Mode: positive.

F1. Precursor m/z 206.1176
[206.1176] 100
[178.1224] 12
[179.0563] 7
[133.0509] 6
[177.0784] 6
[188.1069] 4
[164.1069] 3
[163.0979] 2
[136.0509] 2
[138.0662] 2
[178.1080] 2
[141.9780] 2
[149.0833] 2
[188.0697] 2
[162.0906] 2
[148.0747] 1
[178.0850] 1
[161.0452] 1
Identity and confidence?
Main product ions: 188.1069 C12H14NO+, 178.1224 C11H16NO+, 164.1069 C10H14NO+, 162.0906 C10H12NO+. Tentative composition C12H16NO2+. Elutes at 3.6 min.

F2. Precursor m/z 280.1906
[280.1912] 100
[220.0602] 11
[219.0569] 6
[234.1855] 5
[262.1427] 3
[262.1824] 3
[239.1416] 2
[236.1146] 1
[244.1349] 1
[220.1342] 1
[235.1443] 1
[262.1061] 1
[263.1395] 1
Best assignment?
Tentative composition C16H26NO3+. A better scan would help confirm this. Elutes at 3.8 min.

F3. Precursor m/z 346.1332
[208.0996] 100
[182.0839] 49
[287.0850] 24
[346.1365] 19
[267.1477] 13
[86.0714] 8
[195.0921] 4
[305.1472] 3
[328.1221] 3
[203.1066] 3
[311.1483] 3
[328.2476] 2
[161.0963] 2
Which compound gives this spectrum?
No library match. Tentative formulas, best first: C16H20N5O2S+ (80% of fragment height). Top candidate: [M+H]+ of C16H19N5O2S. If C16H20N5O2S+: peaks explained: 287.0850 C15H15N2O2S+, 86.0714 C3H8N3+. Elutes at 4.1 min.

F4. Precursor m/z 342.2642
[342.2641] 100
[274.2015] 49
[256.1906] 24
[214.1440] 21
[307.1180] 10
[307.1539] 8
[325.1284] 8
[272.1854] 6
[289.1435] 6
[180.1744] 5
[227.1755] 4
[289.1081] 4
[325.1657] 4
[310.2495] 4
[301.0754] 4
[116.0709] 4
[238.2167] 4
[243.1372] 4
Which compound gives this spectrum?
Assigned ions: 274.2015 C14H28NO4+, 272.1854 C14H26NO4+, 256.1906 C14H26NO3+, 214.1440 C11H20NO3+, 180.1744 C12H22N+, 116.0709 C5H10NO2+. Tentative composition C19H36NO4+. Elutes at 4.2 min.

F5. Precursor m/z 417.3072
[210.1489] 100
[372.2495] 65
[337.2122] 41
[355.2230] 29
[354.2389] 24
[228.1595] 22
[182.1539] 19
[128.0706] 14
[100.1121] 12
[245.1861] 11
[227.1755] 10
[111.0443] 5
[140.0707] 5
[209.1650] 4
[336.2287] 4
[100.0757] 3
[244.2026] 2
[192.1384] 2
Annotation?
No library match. Tentative formulas, best first: C20H41N4O5+ (84% of fragment height). Neutral losses: C2H7N to 372.2495. Low-mass fragments fit 128.0706 C6H10NO2+, 100.1121 C6H14N+. Elutes at 4.0 min.

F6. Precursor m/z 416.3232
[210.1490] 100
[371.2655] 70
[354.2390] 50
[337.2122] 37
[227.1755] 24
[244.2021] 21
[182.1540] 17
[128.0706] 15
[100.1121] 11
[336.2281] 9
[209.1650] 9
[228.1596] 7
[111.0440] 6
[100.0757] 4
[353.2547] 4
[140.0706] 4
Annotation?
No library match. Formula: undetermined. Neutral losses: C2H7N to 371.2655. Low-mass fragments fit 128.0706 C6H10NO2+, 111.0440 C6H7O2+, 100.1121 C6H14N+. Elutes at 3.4 min.

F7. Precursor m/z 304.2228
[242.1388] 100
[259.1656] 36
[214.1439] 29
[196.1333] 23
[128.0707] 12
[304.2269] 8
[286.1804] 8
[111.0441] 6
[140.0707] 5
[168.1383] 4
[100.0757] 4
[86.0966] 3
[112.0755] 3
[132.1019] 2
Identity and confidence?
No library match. Tentative formulas, best first: C14H30N3O4+ (66% of fragment height). Neutral losses: C2H7N to 259.1656. Low-mass fragments fit 140.0707 C7H10NO2+, 128.0707 C6H10NO2+, 111.0441 C6H7O2+. Elutes at 3.6 min.

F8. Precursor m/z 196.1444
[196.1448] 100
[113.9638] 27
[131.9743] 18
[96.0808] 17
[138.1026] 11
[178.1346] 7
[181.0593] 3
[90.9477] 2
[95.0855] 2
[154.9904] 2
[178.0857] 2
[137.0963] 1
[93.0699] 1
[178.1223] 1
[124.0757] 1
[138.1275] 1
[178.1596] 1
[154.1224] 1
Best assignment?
Tentative composition C10H18N3O+. This ion alone may not settle the call. Elutes at 3.5 min.

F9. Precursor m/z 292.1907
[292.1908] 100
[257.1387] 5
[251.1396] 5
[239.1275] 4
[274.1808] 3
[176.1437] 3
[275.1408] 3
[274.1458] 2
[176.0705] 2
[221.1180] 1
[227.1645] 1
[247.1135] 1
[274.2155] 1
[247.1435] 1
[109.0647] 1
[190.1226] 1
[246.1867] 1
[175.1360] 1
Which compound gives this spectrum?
Fragments: 274.1808 C17H24NO2+, 176.1437 C12H18N+. Ion C17H26NO3+, likely [M+H]+ of C17H25NO3; structure open. Elutes at 3.6 min.

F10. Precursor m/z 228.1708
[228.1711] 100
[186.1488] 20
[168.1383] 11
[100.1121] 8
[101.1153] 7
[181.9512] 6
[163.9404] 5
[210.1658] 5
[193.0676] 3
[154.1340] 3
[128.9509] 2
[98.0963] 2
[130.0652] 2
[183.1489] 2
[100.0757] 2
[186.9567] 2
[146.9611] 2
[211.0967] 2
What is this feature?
Tentative composition C11H22N3O2+. The call may need more than this one scan. Elutes at 4.0 min.

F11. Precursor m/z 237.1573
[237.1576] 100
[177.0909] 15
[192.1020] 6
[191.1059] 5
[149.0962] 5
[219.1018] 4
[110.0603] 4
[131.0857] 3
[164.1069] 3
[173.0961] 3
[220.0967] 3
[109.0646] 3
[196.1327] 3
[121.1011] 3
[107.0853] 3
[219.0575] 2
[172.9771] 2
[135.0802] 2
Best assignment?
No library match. Formula: undetermined. Elutes at 4.1 min.

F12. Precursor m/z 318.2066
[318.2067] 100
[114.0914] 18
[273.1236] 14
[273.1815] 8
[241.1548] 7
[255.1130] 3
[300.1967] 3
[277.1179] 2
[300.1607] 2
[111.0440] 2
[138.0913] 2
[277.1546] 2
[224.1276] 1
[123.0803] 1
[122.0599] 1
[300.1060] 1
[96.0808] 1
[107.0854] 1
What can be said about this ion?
Tentative composition C19H28NO3+. A better scan would help confirm this. Elutes at 3.9 min.

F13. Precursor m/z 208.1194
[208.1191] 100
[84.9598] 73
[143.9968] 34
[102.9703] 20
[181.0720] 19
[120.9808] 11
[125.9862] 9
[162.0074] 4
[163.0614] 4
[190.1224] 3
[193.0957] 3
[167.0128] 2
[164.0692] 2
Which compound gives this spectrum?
The ion is C9H14N5O+. This ion alone may not settle the call. Some main peaks are unassigned, so the spectrum may be mixed. Elutes at 3.5 min.

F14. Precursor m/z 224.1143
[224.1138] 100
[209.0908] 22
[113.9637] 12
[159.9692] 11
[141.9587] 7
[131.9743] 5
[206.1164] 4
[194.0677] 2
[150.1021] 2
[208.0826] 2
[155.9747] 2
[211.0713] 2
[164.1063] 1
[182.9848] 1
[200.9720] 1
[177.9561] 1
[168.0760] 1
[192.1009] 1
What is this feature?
Tentative composition C9H14N5O2+. A better scan would help confirm this. Elutes at 3.4 min.

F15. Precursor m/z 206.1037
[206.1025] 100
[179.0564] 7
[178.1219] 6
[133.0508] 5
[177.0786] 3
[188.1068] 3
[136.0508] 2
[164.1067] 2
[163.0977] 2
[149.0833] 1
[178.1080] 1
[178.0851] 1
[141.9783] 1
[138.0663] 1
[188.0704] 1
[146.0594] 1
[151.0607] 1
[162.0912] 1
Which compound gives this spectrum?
Tentative composition C9H12N5O+. This ion alone may not settle the call. Elutes at 3.6 min.

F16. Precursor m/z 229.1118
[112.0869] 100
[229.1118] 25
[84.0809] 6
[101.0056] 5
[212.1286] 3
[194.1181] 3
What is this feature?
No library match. Tentative formulas, best first: C9H17N4OS+ (67% of fragment height). Top candidate: [M+H]+ of C9H16N4OS. If C9H17N4OS+: peaks explained: 112.0869 C5H10N3+, 101.0056 C4H5OS+, 84.0809 C5H10N+. Elutes at 3.3 min.

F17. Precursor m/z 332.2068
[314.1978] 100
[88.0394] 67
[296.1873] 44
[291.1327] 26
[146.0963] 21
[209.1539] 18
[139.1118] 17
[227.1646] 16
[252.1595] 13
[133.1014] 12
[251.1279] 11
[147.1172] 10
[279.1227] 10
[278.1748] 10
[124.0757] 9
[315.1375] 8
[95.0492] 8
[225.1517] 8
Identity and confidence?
Peaks explained: 209.1539 C13H21O2+, 146.0963 C10H12N+, 139.1118 C9H15O+, 88.0394 C3H6NO2+. Ion C16H30NO6+, likely [M+H]+ of C16H29NO6; structure open. Elutes at 3.7 min.

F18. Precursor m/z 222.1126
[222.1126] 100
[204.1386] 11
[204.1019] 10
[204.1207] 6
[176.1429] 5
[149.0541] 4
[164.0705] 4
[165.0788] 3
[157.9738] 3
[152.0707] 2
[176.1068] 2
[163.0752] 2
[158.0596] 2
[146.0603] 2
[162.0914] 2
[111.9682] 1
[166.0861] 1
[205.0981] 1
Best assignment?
The ion is C12H16NO3+. A better scan would help confirm this. Elutes at 3.3 min.

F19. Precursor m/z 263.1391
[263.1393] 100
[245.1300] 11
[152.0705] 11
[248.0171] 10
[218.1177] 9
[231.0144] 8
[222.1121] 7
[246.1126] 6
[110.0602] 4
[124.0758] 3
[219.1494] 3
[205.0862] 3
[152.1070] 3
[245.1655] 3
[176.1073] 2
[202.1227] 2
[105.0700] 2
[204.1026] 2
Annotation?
Fragments: 218.1177 C13H16NO2+, 152.0705 C8H10NO2+. The ion is C14H19N2O3+. Elutes at 4.2 min.

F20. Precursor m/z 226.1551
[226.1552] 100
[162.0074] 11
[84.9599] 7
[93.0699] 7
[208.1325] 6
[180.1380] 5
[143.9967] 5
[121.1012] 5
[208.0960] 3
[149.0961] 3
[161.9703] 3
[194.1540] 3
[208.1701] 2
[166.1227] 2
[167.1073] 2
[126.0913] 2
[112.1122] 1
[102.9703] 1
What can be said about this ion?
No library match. Formula: undetermined. Low-mass fragments fit 167.1073 C10H15O2+, 166.1227 C10H16NO+, 149.0961 C10H13O+, 121.1012 C9H13+, 93.0699 C7H9+. Elutes at 4.2 min.

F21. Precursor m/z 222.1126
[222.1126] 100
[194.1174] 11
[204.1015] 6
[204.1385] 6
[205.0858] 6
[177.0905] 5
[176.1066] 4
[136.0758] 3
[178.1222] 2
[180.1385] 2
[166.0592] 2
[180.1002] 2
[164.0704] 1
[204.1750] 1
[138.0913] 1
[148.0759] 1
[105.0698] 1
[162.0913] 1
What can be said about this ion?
Assigned ions: 205.0858 C12H13O3+, 204.1015 C12H14NO2+, 194.1174 C11H16NO2+, 177.0905 C11H13O2+, 176.1066 C11H14NO+, 136.0758 C8H10NO+. Ion C12H16NO3+, likely [M+H]+ of C12H15NO3; structure open. Elutes at 4.2 min.

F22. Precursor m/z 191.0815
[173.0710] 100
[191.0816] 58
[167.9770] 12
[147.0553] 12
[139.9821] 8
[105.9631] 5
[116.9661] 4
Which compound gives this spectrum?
The ion is C10H11N2O2+. A better scan would help confirm this. Elutes at 3.7 min.

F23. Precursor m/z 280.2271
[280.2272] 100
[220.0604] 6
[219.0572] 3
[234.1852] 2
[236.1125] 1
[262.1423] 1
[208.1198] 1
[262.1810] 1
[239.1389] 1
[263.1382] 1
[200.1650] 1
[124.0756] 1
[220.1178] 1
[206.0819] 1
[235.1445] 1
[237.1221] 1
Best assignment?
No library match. Formula: undetermined. Neutral losses: C2H6O to 234.1852. Low-mass fragments fit 124.0756 C7H10NO+. Elutes at 3.8 min.

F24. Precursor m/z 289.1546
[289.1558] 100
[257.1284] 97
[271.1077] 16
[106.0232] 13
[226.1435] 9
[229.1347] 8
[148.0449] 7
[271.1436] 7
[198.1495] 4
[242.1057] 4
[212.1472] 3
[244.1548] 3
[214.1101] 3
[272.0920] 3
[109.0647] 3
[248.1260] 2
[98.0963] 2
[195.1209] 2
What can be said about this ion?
Assigned ions: 271.1436 C16H19N2O2+, 257.1284 C15H17N2O2+. Tentatively COC(=O)c1ccc(C)cc1C1=NC(C)(C(C)C)C(=O)N1 (C16H20N2O3, [M+H]+). Elutes at 3.8 min.
Chance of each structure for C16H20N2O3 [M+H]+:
- COC(=O)c1ccc(C)cc1C1=NC(C)(C(C)C)C(=O)N1 (0.58)
- Imazamethabenz methyl (meta), COC(=O)c1cc(C)ccc1C1=NC(C)(C(C)C)C(=O)N1 (0.16)
- Rollipyrrole, C=CC1=C(C)C(=O)NC1(C=C1NC(=O)C(CC)=C1C)OC (0.06)
- CCC1=C(C)C(=O)NC1=Cc1[nH]c(C)c(C(=O)OC)c1C (0.04)
- something else (0.16)

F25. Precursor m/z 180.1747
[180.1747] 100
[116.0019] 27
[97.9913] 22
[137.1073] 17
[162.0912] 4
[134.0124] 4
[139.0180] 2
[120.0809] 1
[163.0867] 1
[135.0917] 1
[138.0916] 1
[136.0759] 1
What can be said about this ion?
Tentative composition C12H22N+. The call may need more than this one scan. Elutes at 3.7 min.

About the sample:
Source given for the study: environmental samples
Acquired on: Q Exactive
Study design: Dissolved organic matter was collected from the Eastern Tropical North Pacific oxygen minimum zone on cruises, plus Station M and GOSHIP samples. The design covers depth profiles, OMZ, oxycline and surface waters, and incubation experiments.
This injection: method: C18 reverse phase, Q Exactive, positive ESI; extract: solid phase extraction (PPL), methanol; material: dissolved organic matter from seawater (PPL extract)
Dataset: Lab ETNP 2017 and 2018
